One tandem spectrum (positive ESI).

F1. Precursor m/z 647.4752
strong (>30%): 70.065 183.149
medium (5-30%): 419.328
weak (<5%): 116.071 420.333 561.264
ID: Candidate ion formulas, none certain: C34H68N2O7P+ (score 0.63, explains 73%). Top candidate: [M+H]+ of C34H67N2O7P. If C34H68N2O7P+: peaks explained: 419.328 C23H48O4P+, 183.149 C10H19N2O+, 70.065 C4H8N+. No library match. It comes off at 8.2 min.

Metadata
Sample origin: Escherichia coli
Instrument: Q Exactive
Study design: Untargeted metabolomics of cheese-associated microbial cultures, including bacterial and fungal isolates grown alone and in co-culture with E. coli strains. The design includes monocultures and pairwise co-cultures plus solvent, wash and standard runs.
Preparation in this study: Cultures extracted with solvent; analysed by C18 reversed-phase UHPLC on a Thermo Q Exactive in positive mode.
Method: C18 RP-UHPLC positive, Q Exactive
Project: cheese cultures - Jan 2018
Tags: cheese, bacteria, fungi, untargeted
